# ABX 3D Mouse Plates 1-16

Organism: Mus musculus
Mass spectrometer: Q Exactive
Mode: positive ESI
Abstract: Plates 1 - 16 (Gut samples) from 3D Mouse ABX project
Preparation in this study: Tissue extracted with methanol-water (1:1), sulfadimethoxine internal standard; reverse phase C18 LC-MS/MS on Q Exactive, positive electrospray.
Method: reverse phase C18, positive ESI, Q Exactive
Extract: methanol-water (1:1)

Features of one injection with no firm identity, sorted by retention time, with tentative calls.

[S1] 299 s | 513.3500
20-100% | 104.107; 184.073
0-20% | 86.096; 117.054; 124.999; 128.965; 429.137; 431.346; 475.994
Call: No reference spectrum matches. Formula: undetermined. Low-mass fragments fit 104.107 C5H14NO+, 86.096 C5H12N+. Commonly read as 104.107 (choline), though other structures fit.

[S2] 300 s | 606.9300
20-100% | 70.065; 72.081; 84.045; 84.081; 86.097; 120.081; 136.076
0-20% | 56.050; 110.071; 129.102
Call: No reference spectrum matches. Formula: undetermined. Low-mass fragments fit 136.076 C8H10NO+, 120.081 C8H10N+, 110.071 C5H8N3+, 86.097 C5H12N+, 84.081 C5H10N+, 84.045 C4H6NO+, 72.081 C4H10N+, 70.065 C4H8N+, 56.050 C3H6N+. Commonly read as 136.076 (tyrosine immonium), 120.081 (phenylalanine immonium), 110.071 (histidine immonium), though other structures fit.

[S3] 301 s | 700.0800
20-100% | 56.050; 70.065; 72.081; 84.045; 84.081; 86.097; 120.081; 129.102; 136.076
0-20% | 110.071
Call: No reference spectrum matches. Formula candidates: C19H30N3O21S2+ (100% of fragment height). Low-mass fragments fit 136.076 C8H10NO+, 120.081 C8H10N+, 110.071 C5H8N3+, 86.097 C5H12N+, 84.081 C5H10N+, 84.045 C4H6NO+, 72.081 C4H10N+, 70.065 C4H8N+, 56.050 C3H6N+. Commonly read as 136.076 (tyrosine immonium), 120.081 (phenylalanine immonium), 110.071 (histidine immonium), though other structures fit.

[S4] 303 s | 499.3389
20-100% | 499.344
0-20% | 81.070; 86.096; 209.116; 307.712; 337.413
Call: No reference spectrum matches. Formula: undetermined. Low-mass fragments fit 86.096 C5H12N+, 81.070 C6H9+. Commonly read as 86.096 (leucine or isoleucine immonium), though other structures fit.

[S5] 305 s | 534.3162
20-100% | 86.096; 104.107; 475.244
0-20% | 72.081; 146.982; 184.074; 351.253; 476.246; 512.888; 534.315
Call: A weak lead: LPC 16:0;O, C24H50NO8P, [M+Na]+.
Assigned peaks: 86.096 C5H12N+; 104.107 C5H14NO+; 146.982 C2H5NaO4P+; 475.244 C21H41NaO8P+ loss of C3H9N; 534.315 C24H50NNaO8P+ precursor

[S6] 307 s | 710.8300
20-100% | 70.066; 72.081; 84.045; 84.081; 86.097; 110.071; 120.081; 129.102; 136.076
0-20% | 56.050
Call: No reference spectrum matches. Formula: undetermined. Low-mass fragments fit 136.076 C8H10NO+, 120.081 C8H10N+, 110.071 C5H8N3+, 86.097 C5H12N+, 84.081 C5H10N+, 84.045 C4H6NO+, 72.081 C4H10N+, 70.066 C4H8N+, 56.050 C3H6N+. Commonly read as 136.076 (tyrosine immonium), 120.081 (phenylalanine immonium), 110.071 (histidine immonium), though other structures fit.

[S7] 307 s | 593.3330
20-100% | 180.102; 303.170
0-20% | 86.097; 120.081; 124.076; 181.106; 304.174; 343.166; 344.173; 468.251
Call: Likely Urobilinogen, CCC1=C(C)C(Cc2[nH]c(Cc3[nH]c(CC4NC(=O)C(C)=C4CC)c(C)c3CCC(=O)O)c(CCC(=O)O)c2C)NC1=O (C33H44N4O6, [M+H]+). Class: Tetrapyrroles and derivatives.
Assigned peaks: 124.076 C7H10NO+; 180.102 C10H14NO2+; 303.170 C17H23N2O3+; 468.251 C26H34N3O5+ loss of C7H11NO
Candidates for C33H44N4O6 [M+H]+, with the chance of each: Urobilinogen, CCC1=C(C)C(Cc2[nH]c(Cc3[nH]c(CC4NC(=O)C(C)=C4CC)c(C)c3CCC(=O)O)c(CCC(=O)O)c2C)NC1=O 0.70; CCC1=C(C)C(Cc2[nH]c(Cc3[nH]c(CC4NC(=O)C(CC)=C4C)c(C)c3CCC(=O)O)c(CCC(=O)O)c2C)NC1=O 0.06; not listed 0.24

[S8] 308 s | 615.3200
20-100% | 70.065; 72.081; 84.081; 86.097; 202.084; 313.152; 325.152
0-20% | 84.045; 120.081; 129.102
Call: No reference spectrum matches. Formula: undetermined. Low-mass fragments fit 120.081 C8H10N+, 86.097 C5H12N+, 84.081 C5H10N+, 84.045 C4H6NO+, 72.081 C4H10N+, 70.065 C4H8N+. Commonly read as 120.081 (phenylalanine immonium), 86.097 (leucine or isoleucine immonium), 84.081 (lysine or pipecolate immonium), though other structures fit.

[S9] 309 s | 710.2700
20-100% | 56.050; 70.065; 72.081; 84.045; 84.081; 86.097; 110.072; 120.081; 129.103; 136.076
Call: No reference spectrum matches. Formula: undetermined. Low-mass fragments fit 136.076 C8H10NO+, 120.081 C8H10N+, 86.097 C5H12N+, 84.081 C5H10N+, 84.045 C4H6NO+, 72.081 C4H10N+, 70.065 C4H8N+, 56.050 C3H6N+. Commonly read as 136.076 (tyrosine immonium), 120.081 (phenylalanine immonium), 86.097 (leucine or isoleucine immonium), though other structures fit.

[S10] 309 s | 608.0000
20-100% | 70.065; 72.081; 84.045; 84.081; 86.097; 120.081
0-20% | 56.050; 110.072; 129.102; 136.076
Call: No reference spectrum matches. Formula: undetermined. Low-mass fragments fit 136.076 C8H10NO+, 120.081 C8H10N+, 86.097 C5H12N+, 84.081 C5H10N+, 84.045 C4H6NO+, 72.081 C4H10N+, 70.065 C4H8N+, 56.050 C3H6N+. Commonly read as 120.081 (phenylalanine immonium), 86.097 (leucine or isoleucine immonium), 84.081 (lysine or pipecolate immonium), though other structures fit.

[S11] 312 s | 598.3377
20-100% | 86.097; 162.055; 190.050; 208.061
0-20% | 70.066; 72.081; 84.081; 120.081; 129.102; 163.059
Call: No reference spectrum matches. Formula: undetermined. Low-mass fragments fit 120.081 C8H10N+, 86.097 C5H12N+, 84.081 C5H10N+, 72.081 C4H10N+, 70.066 C4H8N+. Commonly read as 86.097 (leucine or isoleucine immonium), 70.066 (proline immonium), though other structures fit.

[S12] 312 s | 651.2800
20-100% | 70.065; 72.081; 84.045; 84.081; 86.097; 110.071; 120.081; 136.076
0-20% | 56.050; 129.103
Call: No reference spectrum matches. Formula: undetermined. Low-mass fragments fit 136.076 C8H10NO+, 120.081 C8H10N+, 110.071 C5H8N3+, 86.097 C5H12N+, 84.081 C5H10N+, 84.045 C4H6NO+, 72.081 C4H10N+, 70.065 C4H8N+, 56.050 C3H6N+. Commonly read as 136.076 (tyrosine immonium), 120.081 (phenylalanine immonium), 110.071 (histidine immonium), though other structures fit.

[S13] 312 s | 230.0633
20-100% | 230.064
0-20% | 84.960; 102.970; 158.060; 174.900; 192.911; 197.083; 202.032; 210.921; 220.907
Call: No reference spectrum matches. Formula: undetermined. Mass differences fit C2H4 to 202.032.

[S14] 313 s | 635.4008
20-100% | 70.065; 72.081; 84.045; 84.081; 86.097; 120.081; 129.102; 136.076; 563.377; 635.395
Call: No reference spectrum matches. Formula candidates: C33H55N4O8+ (89% of fragment height). Low-mass fragments fit 136.076 C8H10NO+, 120.081 C8H10N+, 86.097 C5H12N+, 84.081 C5H10N+, 84.045 C4H6NO+, 72.081 C4H10N+, 70.065 C4H8N+. Commonly read as 136.076 (tyrosine immonium), 120.081 (phenylalanine immonium), 86.097 (leucine or isoleucine immonium), though other structures fit.

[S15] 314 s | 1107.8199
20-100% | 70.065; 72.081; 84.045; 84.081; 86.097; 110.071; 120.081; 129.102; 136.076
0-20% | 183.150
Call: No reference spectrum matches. Formula: undetermined. Low-mass fragments fit 136.076 C8H10NO+, 120.081 C8H10N+, 110.071 C5H8N3+, 86.097 C5H12N+, 84.081 C5H10N+, 84.045 C4H6NO+, 72.081 C4H10N+, 70.065 C4H8N+. Commonly read as 136.076 (tyrosine immonium), 120.081 (phenylalanine immonium), 110.071 (histidine immonium), though other structures fit.

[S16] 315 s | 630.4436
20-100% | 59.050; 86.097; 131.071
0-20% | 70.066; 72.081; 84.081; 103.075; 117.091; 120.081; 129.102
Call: Best ion formula, uncertain: C30H64NO12+.
Assigned peaks: 59.050 C3H7O+; 103.075 C5H11O2+; 117.091 C6H13O2+; 131.071 C6H11O3+

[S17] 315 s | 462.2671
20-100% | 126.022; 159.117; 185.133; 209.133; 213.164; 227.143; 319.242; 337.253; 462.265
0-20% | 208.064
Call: Best ion formula, uncertain: C26H40NO4S+.
Assigned peaks: 126.022 C2H8NO3S+; 159.117 C12H15+; 185.133 C14H17+; 208.064 C7H14NO4S+; 209.133 C16H17+; 213.164 C16H21+; 227.143 C16H19O+; 319.242 C24H31+ loss of C2H9NO4S; 337.253 C24H33O+ loss of C2H7NO3S; 462.265 C26H40NO4S+ precursor

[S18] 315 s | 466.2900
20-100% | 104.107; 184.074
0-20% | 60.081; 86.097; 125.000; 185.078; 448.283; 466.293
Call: Likely formula C22H44NO7P ([M+H]+, ion C22H45NO7P+). Class: Glycerophospholipids.
Assigned peaks: 86.097 C5H12N+; 104.107 C5H14NO+; 184.074 C5H15NO4P+; 466.293 C22H45NO7P+ precursor

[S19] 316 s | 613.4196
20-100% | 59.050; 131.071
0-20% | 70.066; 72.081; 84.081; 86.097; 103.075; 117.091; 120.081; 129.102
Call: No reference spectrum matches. Formula candidates: C36H57N2O6+ (89% of fragment height). Low-mass fragments fit 131.071 C6H11O3+, 117.091 C6H13O2+, 103.075 C5H11O2+, 86.097 C5H12N+, 72.081 C4H10N+, 70.066 C4H8N+, 59.050 C3H7O+. Commonly read as 86.097 (leucine or isoleucine immonium), though other structures fit.

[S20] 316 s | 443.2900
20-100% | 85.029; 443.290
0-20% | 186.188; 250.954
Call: Best ion formula, uncertain: C26H39N2O4+.
Assigned peaks: 85.029 C4H5O2+; 443.290 C26H39N2O4+ precursor

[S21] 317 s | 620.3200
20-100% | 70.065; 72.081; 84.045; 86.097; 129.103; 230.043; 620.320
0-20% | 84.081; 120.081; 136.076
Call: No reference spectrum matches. Formula: undetermined. Low-mass fragments fit 136.076 C8H10NO+, 120.081 C8H10N+, 86.097 C5H12N+, 84.081 C5H10N+, 84.045 C4H6NO+, 72.081 C4H10N+, 70.065 C4H8N+. Commonly read as 86.097 (leucine or isoleucine immonium), 84.045 (glutamate or glutamine fragment), 70.065 (proline immonium), though other structures fit.

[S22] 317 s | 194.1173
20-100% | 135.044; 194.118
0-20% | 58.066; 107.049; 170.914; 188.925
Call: Tentatively (4-carboxyphenyl)methyl-trimethylazanium, C[N+](C)(C)Cc1ccc(C(=O)O)cc1 or a related isomer (C11H16NO2, [M]+). Class: Benzene and substituted derivatives.
Assigned peaks: 58.066 C3H8N+ loss of C8H8O2; 107.049 C7H7O+ loss of C4H9NO; 135.044 C8H7O2+ loss of C3H9N; 194.118 C11H16NO2+ precursor
Candidates for C11H16NO2 [M]+, with the chance of each: (4-carboxyphenyl)methyl-trimethylazanium, C[N+](C)(C)Cc1ccc(C(=O)O)cc1 0.39; (3-carboxyphenyl)methyl-trimethylazanium, C[N+](C)(C)Cc1cccc(C(=O)O)c1 0.03; not listed 0.58

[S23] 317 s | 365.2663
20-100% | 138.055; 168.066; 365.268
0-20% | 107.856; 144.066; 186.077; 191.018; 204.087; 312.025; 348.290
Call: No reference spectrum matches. Formula: undetermined. Low-mass fragments fit 144.066 C6H10NO3+.

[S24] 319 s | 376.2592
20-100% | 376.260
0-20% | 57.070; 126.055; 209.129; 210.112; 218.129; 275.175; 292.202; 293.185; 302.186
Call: Likely CC(C)(C)C(=O)Nc1cc(NC(=O)C(C)(C)C)cc(NC(=O)C(C)(C)C)c1 (C21H33N3O3, [M+H]+).
Assigned peaks: 57.070 C4H9+; 126.055 C6H8NO2+; 209.129 C11H17N2O2+ loss of C10H17NO; 210.112 C11H16NO3+ loss of C10H18N2; 218.129 C12H16N3O+ loss of C9H18O2; 275.175 C16H23N2O2+ loss of C5H11NO; 292.202 C16H26N3O2+ loss of C5H8O; 293.185 C16H25N2O3+ loss of C5H9N; 302.186 C17H24N3O2+ loss of C4H10O; 376.260 C21H34N3O3+ precursor
Candidates for C21H33N3O3 [M+H]+, with the chance of each: CC(C)(C)C(=O)Nc1cc(NC(=O)C(C)(C)C)cc(NC(=O)C(C)(C)C)c1 0.74; not listed 0.26

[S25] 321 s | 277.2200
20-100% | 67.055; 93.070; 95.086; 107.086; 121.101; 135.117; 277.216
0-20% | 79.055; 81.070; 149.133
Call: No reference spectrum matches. Formula candidates: C15H33O2S+ (88% of fragment height). Low-mass fragments fit 67.055 C5H7+.

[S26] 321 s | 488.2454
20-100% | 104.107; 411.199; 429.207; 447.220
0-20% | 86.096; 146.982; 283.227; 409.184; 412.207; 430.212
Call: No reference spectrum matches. Formula: undetermined. Low-mass fragments fit 104.107 C5H14NO+, 86.096 C5H12N+. Commonly read as 104.107 (choline), though other structures fit.

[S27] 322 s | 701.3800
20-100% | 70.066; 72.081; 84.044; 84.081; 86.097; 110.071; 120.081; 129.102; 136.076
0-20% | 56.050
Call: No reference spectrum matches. Formula: undetermined. Low-mass fragments fit 136.076 C8H10NO+, 120.081 C8H10N+, 110.071 C5H8N3+, 86.097 C5H12N+, 84.081 C5H10N+, 84.044 C4H6NO+, 72.081 C4H10N+, 70.066 C4H8N+, 56.050 C3H6N+. Commonly read as 136.076 (tyrosine immonium), 120.081 (phenylalanine immonium), 110.071 (histidine immonium), though other structures fit.

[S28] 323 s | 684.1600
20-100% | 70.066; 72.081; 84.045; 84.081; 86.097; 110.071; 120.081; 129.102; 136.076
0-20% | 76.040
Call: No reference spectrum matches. Formula: undetermined. Low-mass fragments fit 136.076 C8H10NO+, 120.081 C8H10N+, 110.071 C5H8N3+, 86.097 C5H12N+, 84.081 C5H10N+, 84.045 C4H6NO+, 76.040 C2H6NO2+, 72.081 C4H10N+, 70.066 C4H8N+. Commonly read as 136.076 (tyrosine immonium), 120.081 (phenylalanine immonium), 110.071 (histidine immonium), though other structures fit.

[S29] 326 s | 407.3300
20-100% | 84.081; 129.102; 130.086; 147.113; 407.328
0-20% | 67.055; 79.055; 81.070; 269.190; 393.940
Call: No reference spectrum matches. Formula: undetermined. Low-mass fragments fit 147.113 C6H15N2O2+, 130.086 C6H12NO2+, 84.081 C5H10N+. Commonly read as 84.081 (lysine or pipecolate immonium), though other structures fit.

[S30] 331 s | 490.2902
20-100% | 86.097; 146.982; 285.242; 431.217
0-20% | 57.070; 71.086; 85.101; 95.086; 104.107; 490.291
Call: A weak lead: LPC 14:0, C22H46NO7P, [M+Na]+.
Assigned peaks: 57.070 C4H9+; 71.086 C5H11+; 85.101 C6H13+; 86.097 C5H12N+; 95.086 C7H11+; 104.107 C5H14NO+; 146.982 C2H5NaO4P+; 285.242 C17H33O3+; 431.217 C19H37NaO7P+ loss of C3H9N; 490.291 C22H46NNaO7P+ precursor
